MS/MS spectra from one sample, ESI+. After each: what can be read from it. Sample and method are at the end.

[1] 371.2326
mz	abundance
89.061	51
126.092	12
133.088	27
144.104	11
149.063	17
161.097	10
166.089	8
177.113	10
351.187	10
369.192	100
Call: Tentative composition C16H35O9+. This scan alone may not settle the call. Retention 2.8 min.

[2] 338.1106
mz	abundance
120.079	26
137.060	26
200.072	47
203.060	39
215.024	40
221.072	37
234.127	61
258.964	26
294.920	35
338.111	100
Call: Ranked ion formulas (unconfirmed): C14H22NNaO5P+, score 0.11. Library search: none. Retention 2.1 min.

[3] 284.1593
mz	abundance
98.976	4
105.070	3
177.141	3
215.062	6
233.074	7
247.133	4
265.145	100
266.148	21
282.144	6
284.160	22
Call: Ranked ion formulas (unconfirmed): C11H27NO5P+, score 0.29; C13H22N3O4+, score 0.28. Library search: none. Retention 2.8 min.

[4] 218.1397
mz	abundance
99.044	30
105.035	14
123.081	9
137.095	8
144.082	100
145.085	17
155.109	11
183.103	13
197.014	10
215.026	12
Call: Ion formula C10H20NO4+; adduct and structure open. Retention 1.5 min.

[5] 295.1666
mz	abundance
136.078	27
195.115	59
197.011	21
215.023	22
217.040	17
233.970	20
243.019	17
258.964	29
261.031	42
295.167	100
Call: Ion formula C15H23N2O4+; adduct and structure open. This scan alone may not settle the call. Some main peaks are unassigned, so the spectrum may be mixed. Retention 2.0 min.

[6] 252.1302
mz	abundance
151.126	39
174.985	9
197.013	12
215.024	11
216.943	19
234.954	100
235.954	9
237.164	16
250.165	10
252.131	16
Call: No formula scored well. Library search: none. Retention 2.2 min.

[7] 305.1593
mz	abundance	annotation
122.038	1
137.060	14	C8H9O2+ loss of C4H17NaO5
138.063	1
203.061	1
213.095	1	C7H17O7+ loss of C5H9Na
217.042	1
217.077	1
221.072	1
241.095	1
305.159	100	C12H26NaO7+ precursor
Call: [M+Na]+ of C12H26O7, probably Hexaethylene glycol, OCCOCCOCCOCCOCCOCCO. This ion alone may not settle the call. Confidence 0.75. Retention 2.1 min.

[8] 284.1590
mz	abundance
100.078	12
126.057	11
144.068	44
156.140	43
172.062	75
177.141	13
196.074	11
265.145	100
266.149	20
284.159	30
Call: Ranked ion formulas (unconfirmed): C13H22N3O4+, score 0.65. Top candidate: [M+H]+ of C13H21N3O4. Assuming C13H22N3O4+: main product ions: 177.141 C11H17N2+, 172.062 C7H10NO4+, 126.057 C6H8NO2+, 100.078 C5H10NO+. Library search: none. Retention 2.7 min.

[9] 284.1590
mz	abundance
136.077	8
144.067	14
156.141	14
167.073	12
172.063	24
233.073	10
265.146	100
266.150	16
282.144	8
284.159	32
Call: Ranked ion formulas (unconfirmed): C13H22N3O4+, score 0.65. Top candidate: [M+H]+ of C13H21N3O4. Assuming C13H22N3O4+: main product ions: 144.067 C6H10NO3+, 136.077 C8H10NO+. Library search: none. Retention 2.8 min.

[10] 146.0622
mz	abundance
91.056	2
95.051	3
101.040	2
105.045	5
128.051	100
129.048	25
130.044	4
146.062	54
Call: Mass differences fit H2O to 128.051. Ranked ion formulas (unconfirmed): C6H12NOS+, score 0.66. Top candidate: [M+H]+ of C6H11NOS. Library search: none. Retention 2.9 min.

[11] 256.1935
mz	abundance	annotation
191.156	7
219.152	15
220.171	31	C14H22NO+ loss of 2 H2O
221.174	6
234.955	19
237.163	12
238.183	64	C14H24NO2+ loss of H2O
239.185	6
252.963	7
256.193	100	C14H26NO3+ precursor
Call: Ion C14H26NO3+, likely [M+H]+ of C14H25NO3; structure open. This scan alone may not settle the call. Confidence 0.86. Retention 2.4 min.

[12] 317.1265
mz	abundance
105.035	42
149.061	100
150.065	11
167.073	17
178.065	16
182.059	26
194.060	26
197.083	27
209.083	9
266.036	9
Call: Tentative composition C18H19O5+. The selected precursor is its M+2 isotope peak. Confidence 0.51. Retention 2.5 min.

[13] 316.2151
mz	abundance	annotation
81.071	9	C6H9+
84.082	6	C5H10N+
102.092	95	C5H12NO+
105.034	41	C7H5O+
115.040	14	C5H7O3+
123.118	31	C9H15+ loss of C7H15NO5
128.108	7	C7H14NO+ loss of C9H16O4
149.061	100	C9H9O2+ loss of C7H21NO3
150.065	11
316.215	17	C16H30NO5+ precursor
Call: A weak lead: CAR 9:1;O, C16H29NO5, [M+H]+. This scan alone may not settle the call. Confidence 0.58. Retention 2.3 min.

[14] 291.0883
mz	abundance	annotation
123.045	61	C7H7O2+ loss of C8H8O4
139.040	100	C7H7O3+ loss of C8H8O3
147.044	23	C9H7O2+ loss of C6H8O4
161.061	14	C10H9O2+ loss of C5H6O4
165.056	15	C9H9O3+ loss of C6H6O3
199.031	13
207.070	14
217.041	14
243.019	29
261.031	61
Call: [M+H]+ of C15H14O6; a weak lead is epicatechin, Oc1cc(O)c2c(c1)OC(c1ccc(O)c(O)c1)C(O)C2 or something close to it. Likely class: Flavonoids. Confidence 0.56. Retention 1.8 min.
Ranked candidates for C15H14O6 [M+H]+: epicatechin, Oc1cc(O)c2c(c1)OC(c1ccc(O)c(O)c1)C(O)C2 0.36 | 3`,4,4`,5,7-Pentahydroxyflavan, Oc1cc(O)c2c(c1)OC(c1ccc(O)c(O)c1)CC2O 0.05 | something else 0.59

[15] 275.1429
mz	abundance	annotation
84.081	53	C5H10N+ loss of C10H9NO3
112.078	42	C6H10NO+ loss of C9H9NO2
130.067	100	C9H8N+ loss of C6H11NO3
130.088	30	C6H12NO2+ loss of C9H7NO
157.078	23	C10H9N2+ loss of C5H10O3
211.126	19
234.955	74
239.120	23	C15H15N2O+ loss of 2 H2O
252.964	29
257.131	84	C15H17N2O2+ loss of H2O
Call: Tentative composition C15H19N2O3+. This scan alone may not settle the call. Confidence 0.59. Retention 2.7 min.

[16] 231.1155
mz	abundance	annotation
130.067	14	C9H8N+ indolylmethyl (quinolinium)
143.075	40
144.080	8
146.063	13
154.067	10
156.082	14	C11H10N+ loss of C2H5NO2
157.091	12
158.098	100	C11H12N+ loss of C2H3NO2
159.100	8
168.083	33	C12H10N+ loss of CH5NO2
Call: [M+H]+ of C13H14N2O2, probably Tetrahydroharman-3-carboxylic acid, CC1NC(C(=O)O)Cc2c1[nH]c1ccccc21. Likely class: Harmala alkaloids. Confidence 0.84. Retention 2.4 min.
Ranked candidates for C13H14N2O2 [M+H]+: Tetrahydroharman-3-carboxylic acid, CC1NC(C(=O)O)Cc2c1[nH]c1ccccc21 0.84 | something else 0.16

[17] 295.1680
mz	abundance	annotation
101.060	9	C5H9O2+ loss of C10H14N2O2
133.077	14	C8H9N2+ loss of C7H14O4
136.074	10	C8H10NO+ loss of C7H13NO3
195.115	74	C10H15N2O2+ loss of C5H8O2
196.118	7
197.014	7
197.128	9	C10H17N2O2+ loss of C5H6O2
215.024	13
258.964	8
295.168	100	C15H23N2O4+ precursor
Call: Tentative composition C15H23N2O4+. This scan alone may not settle the call. Confidence 0.73. Retention 2.2 min.

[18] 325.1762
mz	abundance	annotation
84.080	5	C5H10N+
101.060	5	C5H9O2+
112.077	5	C6H10NO+
126.056	6	C6H8NO2+ loss of C10H17NO3
163.087	5	C9H11N2O+ loss of C7H14O4
207.115	20	C11H15N2O2+ loss of C5H10O3
225.126	27	C11H17N2O3+ loss of C5H8O2
307.163	12	C16H23N2O4+ loss of H2O
323.150	15
325.178	100	C16H25N2O5+ precursor
Call: Tentative composition C16H25N2O5+. Confidence 0.80. Retention 2.7 min.

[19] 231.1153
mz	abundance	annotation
130.066	16	C9H8N+ indolylmethyl (quinolinium)
143.074	42
144.081	13	C10H10N+ loss of C3H5NO2
146.062	14	C9H8NO+ loss of C4H7NO
154.067	10	C11H8N+ loss of C2H7NO2
156.083	13
157.090	12
158.098	100	C11H12N+ loss of C2H3NO2
159.102	10
168.082	26	C12H10N+ loss of CH5NO2
Call: [M+H]+ of C13H14N2O2, probably Tetrahydroharman-3-carboxylic acid, CC1NC(C(=O)O)Cc2c1[nH]c1ccccc21. Likely class: Harmala alkaloids. Confidence 0.85. Retention 2.4 min.
Ranked candidates for C13H14N2O2 [M+H]+: Tetrahydroharman-3-carboxylic acid, CC1NC(C(=O)O)Cc2c1[nH]c1ccccc21 0.85 | something else 0.15

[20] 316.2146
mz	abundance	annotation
102.092	27	C5H12NO+
105.034	40	C7H5O+
115.039	4
123.119	7	C9H15+ loss of C7H15NO5
128.107	4	C7H14NO+ loss of C9H16O4
149.061	100	C9H9O2+ loss of C7H21NO3
150.065	9
158.118	7	C8H16NO2+ loss of C8H14O3
203.061	4
316.213	6
Call: Tentative composition C16H30NO5+. This scan alone may not settle the call. Confidence 0.81. Retention 2.2 min.

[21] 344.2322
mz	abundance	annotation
89.060	100	C4H9O2+ from *CCOCCO
105.034	55	C7H5O+
133.088	77	C6H13O3+ from *CCOCCOCCO
163.078	40
177.115	13
185.085	19
186.153	15
243.058	13
246.047	17
261.067	14
Call: [M+NH4]+ of C14H30O8, probably heptaethylene glycol, OCCOCCOCCOCCOCCOCCOCCO. Confidence 0.73. Retention 2.5 min.
Ranked candidates for C14H30O8 [M+NH4]+: heptaethylene glycol, OCCOCCOCCOCCOCCOCCOCCO 0.73 | something else 0.27

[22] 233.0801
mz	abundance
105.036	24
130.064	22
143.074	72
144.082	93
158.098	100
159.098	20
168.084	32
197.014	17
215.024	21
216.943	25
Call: Ion formula C11H14NaO4+; adduct and structure open. This ion alone may not settle the call. Some main peaks are unassigned, so the spectrum may be mixed. Retention 1.8 min.

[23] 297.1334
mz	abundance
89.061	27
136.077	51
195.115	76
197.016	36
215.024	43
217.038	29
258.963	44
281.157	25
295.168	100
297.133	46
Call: Fragments with one fitting formula: 89.061 C4H9O2+. Often a marker: 89.061 (polyethylene glycol unit); isomers are possible. No formula scored well. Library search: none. Retention 2.0 min.

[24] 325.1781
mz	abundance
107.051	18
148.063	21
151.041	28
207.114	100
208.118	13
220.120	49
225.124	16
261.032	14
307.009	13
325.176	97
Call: No formula scored well. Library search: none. Retention 1.9 min.

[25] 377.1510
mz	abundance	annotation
105.035	6	C7H5O+
149.062	22	C9H9O2+
172.090	13
177.068	9	C9H9N2O2+
198.070	5	C4H12N3O6+ loss of C13H9N
216.079	8
243.091	100	C12H11N4O2+ loss of C5H10O4
244.095	16
277.123	9
377.153	40
Call: Tentatively Riboflavin, Cc1cc2nc3c(=O)[nH]c(=O)nc-3n(CC(O)C(O)C(O)CO)c2cc1C (C17H20N4O6, [M+H]+). Likely class: Pteridines and derivatives. Confidence 0.70. Retention 2.8 min.
Ranked candidates for C17H20N4O6 [M+H]+: Riboflavin, Cc1cc2nc3c(=O)[nH]c(=O)nc-3n(CC(O)C(O)C(O)CO)c2cc1C 0.70 | Cc1cc2nc(-c3nnco3)c(=O)n(CC(O)C(O)C(O)CO)c2cc1C 0.06 | Cc1cc2nc3[nH]c(=O)n(CC(O)C(O)C(O)CO)c(=O)c3nc2cc1C 0.05 | something else 0.19

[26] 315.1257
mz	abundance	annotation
102.092	12
105.034	41	C7H5O+
106.038	3
123.117	3
149.061	100	C9H9O2+ loss of C9H10O3
150.064	9
203.060	4
221.074	3
279.171	2
313.171	4
Call: Likely Diethylene glycol dibenzoate, O=C(OCCOCCOC(=O)c1ccccc1)c1ccccc1 or a close isomer (C18H18O5, [M+H]+). Confidence 0.85. Retention 2.1 min.
Ranked candidates for C18H18O5 [M+H]+: Diethylene glycol dibenzoate, O=C(OCCOCCOC(=O)c1ccccc1)c1ccccc1 0.43 | something else 0.57

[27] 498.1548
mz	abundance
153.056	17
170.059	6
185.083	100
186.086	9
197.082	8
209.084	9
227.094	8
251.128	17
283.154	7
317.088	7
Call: Ranked ion formulas (unconfirmed): C29H24NO7+, score 0.27. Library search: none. Retention 2.4 min.

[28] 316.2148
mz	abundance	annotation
84.081	5	C5H10N+
102.092	64	C5H12NO+
103.096	4
105.034	42	C7H5O+
115.040	7	C5H7O3+
123.118	28	C9H15+ loss of C7H15NO5
149.061	100	C9H9O2+ loss of C7H21NO3
150.065	14
158.118	7	C8H16NO2+ loss of C8H14O3
316.216	13
Call: Ion C16H30NO5+, likely [M+H]+ of C16H29NO5; structure open. Likely class: Fatty Acyls. Confidence 0.86. Retention 2.3 min.
Ranked candidates for C16H29NO5 [M+H]+: COC(=O)CCC(=O)OCCN1C(C)(C)CC(O)CC1(C)C 0.21 | COC(=O)CCC(=O)OC1CC(C)(C)N(CCO)C(C)(C)C1 (in silico) 0.06 | something else 0.73

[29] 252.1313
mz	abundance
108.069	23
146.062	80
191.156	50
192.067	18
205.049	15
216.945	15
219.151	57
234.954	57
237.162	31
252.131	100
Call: No formula scored well. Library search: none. Retention 2.5 min.

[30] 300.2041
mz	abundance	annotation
87.043	10	C4H7O2+
89.061	30	C4H9O2+
133.086	20	C6H13O3+ loss of C6H17NO4
137.061	100	C8H9O2+ loss of C4H21NO5
154.098	10
181.065	11
182.096	9
221.068	10
280.205	11
281.160	11
Call: Tentatively Hexaethylene glycol, OCCOCCOCCOCCOCCOCCO (C12H26O7, [M+NH4]+). This scan alone may not settle the call. Confidence 0.66. Retention 2.1 min.
Ranked candidates for C12H26O7 [M+NH4]+: Hexaethylene glycol, OCCOCCOCCOCCOCCOCCO 0.66 | something else 0.34

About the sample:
Organism: Homo sapiens
Instrument: impact
Preparation in this study: C18 reversed-phase UHPLC on a Bruker Maxis Impact, positive polarity LC-MS/MS. Solvent blanks, standard mixes and swab blanks run alongside samples.
This injection: method: C18 RP-UHPLC, positive mode, Bruker Maxis Impact; material: Stool
Project: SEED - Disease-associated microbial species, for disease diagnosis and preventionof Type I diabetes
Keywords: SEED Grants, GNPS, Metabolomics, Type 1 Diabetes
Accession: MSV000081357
